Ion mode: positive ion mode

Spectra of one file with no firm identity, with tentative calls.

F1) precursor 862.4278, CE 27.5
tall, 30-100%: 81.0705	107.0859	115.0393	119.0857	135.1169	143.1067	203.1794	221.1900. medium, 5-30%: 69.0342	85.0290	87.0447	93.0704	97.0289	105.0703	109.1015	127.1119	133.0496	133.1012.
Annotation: Low-mass fragments fit 143.1067 C8H15O2+, 135.1169 C10H15+, 119.0857 C9H11+.

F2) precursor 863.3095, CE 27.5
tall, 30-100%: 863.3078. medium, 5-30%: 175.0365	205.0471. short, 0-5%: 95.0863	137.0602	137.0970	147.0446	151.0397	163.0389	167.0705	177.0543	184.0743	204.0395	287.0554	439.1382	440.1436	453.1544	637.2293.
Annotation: Ion formula probably C43H52NaO17+.
Structure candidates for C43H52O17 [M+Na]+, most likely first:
  COc1cc(C(O)C(CO)Oc2c(OC)cc(C(O)C(CO)Oc3c(OC)cc(C4OCC5C(c6cc(OC)c(O)c(OC)c6)OCC45)cc3OC)cc2OC)ccc1O 30%
  5'-Methoxyhedyotisol A, COc1cc(C(O)C(CO)Oc2c(OC)cc(C3OCC4C(c5cc(OC)c(OC(CO)C(O)c6cc(OC)c(O)c(OC)c6)c(OC)c5)OCC34)cc2OC)ccc1O 23%
  COc1ccc(C(O)C(CO)Oc2c(OC)cc(C3OCC4C(c5cc(OC)c(OC(CO)C(O)c6cc(OC)c(O)c(OC)c6)c(OC)c5)OCC34)cc2OC)cc1O 4%
  none of these 43%

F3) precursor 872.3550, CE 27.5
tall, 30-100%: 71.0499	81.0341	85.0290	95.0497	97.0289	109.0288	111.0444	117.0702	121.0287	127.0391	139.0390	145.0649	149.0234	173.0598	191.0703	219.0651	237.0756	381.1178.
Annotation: Ion formula probably C40H58NO20+.

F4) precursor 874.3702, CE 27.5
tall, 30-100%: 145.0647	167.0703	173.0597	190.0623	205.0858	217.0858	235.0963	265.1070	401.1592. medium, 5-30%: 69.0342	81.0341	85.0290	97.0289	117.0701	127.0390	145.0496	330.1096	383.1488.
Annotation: Likely formula C40H56O20 ([M+NH4]+, ion C40H60NO20+). Class: Lignan glycosides.

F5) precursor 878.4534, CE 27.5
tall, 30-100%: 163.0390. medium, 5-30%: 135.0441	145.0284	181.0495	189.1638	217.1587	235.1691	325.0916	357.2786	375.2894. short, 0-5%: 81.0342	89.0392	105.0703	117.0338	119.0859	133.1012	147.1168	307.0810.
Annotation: Ion formula probably C45H68NO16+.

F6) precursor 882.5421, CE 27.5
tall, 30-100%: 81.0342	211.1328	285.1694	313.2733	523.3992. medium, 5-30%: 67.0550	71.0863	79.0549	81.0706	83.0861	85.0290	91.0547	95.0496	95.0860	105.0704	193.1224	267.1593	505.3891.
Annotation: Likely formula C43H76O17 ([M+NH4]+, ion C43H80NO17+).

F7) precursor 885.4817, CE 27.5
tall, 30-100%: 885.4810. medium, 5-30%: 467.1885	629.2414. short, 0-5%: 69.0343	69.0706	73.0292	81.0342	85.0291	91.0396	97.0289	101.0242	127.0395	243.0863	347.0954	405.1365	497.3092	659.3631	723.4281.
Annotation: Likely formula C43H74O17 ([M+Na]+, ion C43H74NaO17+).

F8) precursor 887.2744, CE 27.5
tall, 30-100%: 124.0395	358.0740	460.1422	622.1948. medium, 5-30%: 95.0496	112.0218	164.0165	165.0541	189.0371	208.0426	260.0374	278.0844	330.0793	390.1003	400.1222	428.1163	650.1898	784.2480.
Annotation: Low-mass fragments fit 124.0395 C6H6NO2+, 95.0496 C6H7O+.
